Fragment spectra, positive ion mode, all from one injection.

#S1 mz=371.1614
103.866(33)  121.112(34)  122.117(26)  129.114(29)  143.092(26)  145.101(39)(C11H13+)  152.051(34)  162.940(26)  180.085(34)(C6H14NO5+)  183.092(37)(C12H11N2+)  202.820(32)  208.067(41)  210.093(37)(C14H12NO+)  224.063(37)  225.080(28)  226.083(28)  236.074(26)  239.079(47)(C14H11N2O2+)  240.103(26)(C15H14NO2+)  252.072(57)  253.095(50)(C15H13N2O2+)  254.081(71)(C15H12NO3+)  267.150(28)(C17H19N2O+)  268.096(57)(C16H14NO3+)  270.076(100)(C15H12NO4+)  284.094(53)  310.147(35)  326.132(27)
Tentative composition C20H23N2O5+. It comes off at 5.6 min.

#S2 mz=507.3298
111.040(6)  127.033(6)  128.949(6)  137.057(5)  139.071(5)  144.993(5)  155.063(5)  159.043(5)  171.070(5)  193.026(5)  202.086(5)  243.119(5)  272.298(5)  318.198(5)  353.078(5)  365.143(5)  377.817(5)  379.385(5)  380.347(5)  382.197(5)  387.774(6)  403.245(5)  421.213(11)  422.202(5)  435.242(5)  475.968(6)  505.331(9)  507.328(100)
Tentative composition C29H47O7+. A better scan would help confirm this. It comes off at 6.2 min.

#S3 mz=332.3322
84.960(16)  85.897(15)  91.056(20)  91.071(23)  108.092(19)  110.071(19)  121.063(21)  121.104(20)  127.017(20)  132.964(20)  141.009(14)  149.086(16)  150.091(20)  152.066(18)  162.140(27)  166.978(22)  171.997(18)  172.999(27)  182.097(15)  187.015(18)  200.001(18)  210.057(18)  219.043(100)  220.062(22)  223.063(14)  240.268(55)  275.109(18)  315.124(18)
Tentative composition C23H42N+. Much of the strong signal is not assigned to this ion. It comes off at 5.9 min.

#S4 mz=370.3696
86.968(12)  100.112(51)(C6H14N+)  101.115(7)  123.060(10)  123.117(8)(C9H15+)  130.882(7)  142.001(9)  142.034(8)  142.160(100)(C9H20N+)  143.162(24)  146.117(10)(C7H16NO2+)  151.093(7)  156.075(10)  163.978(9)  166.077(9)  184.930(12)  194.114(9)  202.151(9)  202.183(20)  230.000(10)  245.088(9)  247.064(8)  297.147(9)  313.906(7)  320.186(10)  325.321(8)  352.296(8)  370.365(22)(C23H48NO2+ precursor)
Tentative composition C23H48NO2+. It comes off at 6.0 min.

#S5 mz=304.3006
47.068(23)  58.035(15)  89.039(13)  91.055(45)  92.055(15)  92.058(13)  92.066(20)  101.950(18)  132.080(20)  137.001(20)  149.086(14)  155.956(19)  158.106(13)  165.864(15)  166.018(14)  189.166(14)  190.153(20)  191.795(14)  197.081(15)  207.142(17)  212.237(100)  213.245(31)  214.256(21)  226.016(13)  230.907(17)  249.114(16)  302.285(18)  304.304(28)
[M]+ of C21H38N; a weak lead is Benzododecinium, CCCCCCCCCCCC[N+](C)(C)Cc1ccccc1 or something close to it. Much of the strong signal is not assigned to this ion. It comes off at 5.4 min.

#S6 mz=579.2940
115.968(9)  124.087(11)  150.026(9)  152.130(8)  174.865(8)  175.165(9)  177.019(9)(C9H5O4+)  187.898(9)  245.077(8)(C12H14NaO4+)  248.094(13)  258.877(8)  261.033(9)  284.884(12)  292.850(8)  301.141(100)  302.143(23)  303.154(11)(C16H24NaO4+)  304.184(11)  312.104(9)  334.816(11)  347.164(8)  357.144(8)(C22H22NaO3+)  359.261(10)(C23H35O3+)  359.993(12)  389.229(11)  413.113(10)  464.295(8)  502.066(8)
Tentative composition C32H44NaO8+. A better scan would help confirm this. It comes off at 6.2 min.

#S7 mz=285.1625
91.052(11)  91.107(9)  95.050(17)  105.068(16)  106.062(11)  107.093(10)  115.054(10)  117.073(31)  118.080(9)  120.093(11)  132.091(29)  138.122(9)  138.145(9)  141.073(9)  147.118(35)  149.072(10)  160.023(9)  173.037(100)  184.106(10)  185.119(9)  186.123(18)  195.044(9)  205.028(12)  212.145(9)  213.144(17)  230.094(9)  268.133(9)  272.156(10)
The ion is C15H26O3P+. A better scan would help confirm this. It comes off at 5.9 min.

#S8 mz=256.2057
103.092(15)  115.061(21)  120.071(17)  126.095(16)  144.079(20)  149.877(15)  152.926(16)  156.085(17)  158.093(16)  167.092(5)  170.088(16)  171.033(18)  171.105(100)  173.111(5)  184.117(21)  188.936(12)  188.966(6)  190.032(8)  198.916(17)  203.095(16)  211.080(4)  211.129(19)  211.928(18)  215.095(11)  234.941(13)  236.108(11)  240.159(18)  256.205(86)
Tentative composition C18H26N+. Much of the strong signal is not assigned to this ion. It comes off at 5.5 min.

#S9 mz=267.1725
49.985(11)  71.988(10)  73.888(6)  98.985(100)(H4O4P+)  99.052(3)  100.989(12)  110.111(5)  155.033(9)  174.988(9)  177.899(9)  190.938(10)  210.132(11)  211.094(8)  220.118(12)  225.154(10)  231.103(4)  250.127(6)
Tentative composition C12H28O4P+. It comes off at 5.7 min.

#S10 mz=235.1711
71.000(12)  75.044(10)(C3H7O2+)  81.082(11)  90.012(11)  105.070(10)(C8H9+)  107.053(20)  107.087(11)(C8H11+)  121.104(15)  122.950(11)  123.047(34)  127.107(9)  133.104(11)  135.082(18)  147.103(12)  149.098(10)  150.067(10)  154.996(10)  158.908(11)  162.087(13)  163.076(31)(C10H11O2+ (loss of C5H12))  177.092(20)(C11H13O2+ (loss of C4H10))  179.107(100)(C11H15O2+ (loss of C4H8))  185.096(10)  187.112(10)(C13H15O+ (loss of C2H8O))  191.109(9)  198.055(11)  219.137(19)(C14H19O2+ (loss of CH4))  235.169(69)(C15H23O2+ precursor)
Tentative composition C15H23O2+. It comes off at 5.8 min.

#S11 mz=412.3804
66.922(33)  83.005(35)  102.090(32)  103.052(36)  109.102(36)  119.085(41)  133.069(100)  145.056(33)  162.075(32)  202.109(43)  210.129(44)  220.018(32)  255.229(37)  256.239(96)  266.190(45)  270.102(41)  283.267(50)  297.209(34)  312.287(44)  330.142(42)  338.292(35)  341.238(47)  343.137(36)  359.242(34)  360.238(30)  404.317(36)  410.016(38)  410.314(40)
Tentative composition C25H50NO3+. A better scan would help confirm this. Much of the strong signal is not assigned to this ion. It comes off at 5.6 min.

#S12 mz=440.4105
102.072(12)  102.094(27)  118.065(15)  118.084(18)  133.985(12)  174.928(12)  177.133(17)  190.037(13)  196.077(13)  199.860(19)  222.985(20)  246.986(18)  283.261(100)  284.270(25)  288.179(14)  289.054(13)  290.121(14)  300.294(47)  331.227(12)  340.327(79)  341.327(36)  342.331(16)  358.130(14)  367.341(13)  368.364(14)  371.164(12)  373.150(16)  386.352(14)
The ion is C27H54NO3+. A better scan would help confirm this. Much of the strong signal is not assigned to this ion. It comes off at 6.0 min.

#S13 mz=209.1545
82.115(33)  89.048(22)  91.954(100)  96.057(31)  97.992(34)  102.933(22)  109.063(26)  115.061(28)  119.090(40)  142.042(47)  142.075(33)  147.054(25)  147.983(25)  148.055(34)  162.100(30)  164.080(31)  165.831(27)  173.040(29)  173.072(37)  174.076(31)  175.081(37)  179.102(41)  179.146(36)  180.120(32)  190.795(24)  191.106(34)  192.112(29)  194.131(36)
Tentative composition C13H21O2+. A better scan would help confirm this. Much of the strong signal is not assigned to this ion. It comes off at 5.8 min.

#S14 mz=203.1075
47.053(19)  78.894(18)  93.061(26)  105.070(21)(C8H9+ (loss of C5H6O2))  116.951(18)  117.066(35)  121.067(29)  126.050(20)  128.063(59)  129.073(18)  131.048(100)(C9H7O+ (loss of C4H8O))  131.087(16)(C10H11+ (loss of C3H4O2))  132.089(16)  133.063(19)(C9H9O+ (loss of C4H6O))  133.105(16)  134.952(22)  141.069(18)(C11H9+ (loss of C2H6O2))  142.079(20)  145.064(59)(C10H9O+ (loss of C3H6O))  145.116(17)  146.073(46)  147.082(24)  155.062(17)  161.094(47)(C11H13O+ (loss of C2H2O))  162.100(17)  174.121(16)  175.112(20)(C12H15O+ (loss of CO))  176.062(18)
Tentative composition C13H15O2+. It comes off at 6.0 min.
Chance of each structure: Precocene II, COc1cc2c(cc1OC)OC(C)(C)C=C2 as [M+H-H2O]+, p=0.30; octadecanoyl-[ACP], C=C(C)C1Cc2cc(C(C)=O)ccc2O1 as [M+H]+, p=0.06; 6-methoxy-4-prop-2-enyl-1H-isochromene, C=CCC1=COCc2ccc(OC)cc21 as [M+H]+, p=0.05; something else, p=0.59

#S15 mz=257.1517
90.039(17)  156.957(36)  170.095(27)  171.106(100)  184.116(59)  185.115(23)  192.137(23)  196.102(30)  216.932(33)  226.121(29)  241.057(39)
The ion is C15H22NaO2+. This ion alone may not settle the call. Much of the strong signal is not assigned to this ion. It comes off at 5.9 min.

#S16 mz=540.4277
95.086(5)(C7H11+)  102.089(15)(C5H12NO+)  108.038(5)  123.115(10)(C9H15+)  128.108(6)(C7H14NO+)  171.207(5)  186.898(6)  186.925(5)  190.936(5)  230.015(5)  233.987(5)  249.120(5)  265.801(6)  283.264(58)(C18H35O2+)  284.267(17)  291.228(6)(C19H31O2+)  300.290(5)(C18H38NO2+)  320.942(6)  340.253(7)  340.321(100)(C21H42NO2+)  341.323(20)  342.339(10)(C21H44NO2+)  366.339(14)(C23H44NO2+)  385.140(5)  413.886(5)  422.449(5)  442.491(6)  540.435(9)
Ion C31H58NO6+, likely [M+H]+ of C31H57NO6; structure open. Likely class: Fatty Acyls. It comes off at 6.1 min.
Chance of each structure for C31H57NO6 [M+H]+: CCCCCCCCCCCCCCCC(=O)OCCN1C(C)(C)CC(OC(=O)CCC(=O)O)CC1(C)C (in silico), p=0.23; something else, p=0.77

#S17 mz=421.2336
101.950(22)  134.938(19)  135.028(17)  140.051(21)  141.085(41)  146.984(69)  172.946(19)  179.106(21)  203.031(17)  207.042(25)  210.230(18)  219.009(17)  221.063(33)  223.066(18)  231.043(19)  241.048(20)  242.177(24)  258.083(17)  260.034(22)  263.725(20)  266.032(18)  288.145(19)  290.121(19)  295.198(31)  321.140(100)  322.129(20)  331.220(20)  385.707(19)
Tentatively Tri(butoxyethyl)phosphate, CCCCOCCOP(=O)(OCCOCCCC)OCCOCCCC (C18H39O7P, [M+Na]+). It comes off at 6.0 min.

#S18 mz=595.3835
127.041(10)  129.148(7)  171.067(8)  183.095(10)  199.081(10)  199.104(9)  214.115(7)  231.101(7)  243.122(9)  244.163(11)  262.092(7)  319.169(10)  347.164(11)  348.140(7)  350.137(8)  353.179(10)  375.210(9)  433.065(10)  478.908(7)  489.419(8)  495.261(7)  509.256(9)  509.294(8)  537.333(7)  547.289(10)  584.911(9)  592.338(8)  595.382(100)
Tentative composition C33H55O9+. A better scan would help confirm this. It comes off at 6.2 min.

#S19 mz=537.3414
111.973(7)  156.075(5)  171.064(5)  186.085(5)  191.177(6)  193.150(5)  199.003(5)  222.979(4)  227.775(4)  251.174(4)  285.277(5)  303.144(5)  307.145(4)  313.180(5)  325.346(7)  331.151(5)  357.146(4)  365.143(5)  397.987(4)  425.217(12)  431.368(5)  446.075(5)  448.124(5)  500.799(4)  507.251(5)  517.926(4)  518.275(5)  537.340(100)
Tentative composition C28H50NaO8+. A better scan would help confirm this. It comes off at 5.9 min.

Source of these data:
Acquired on: maXis
Run type: standard
Extract: methanol
Dose: 10 µM
Study: NIH Pharmacologically Active Library
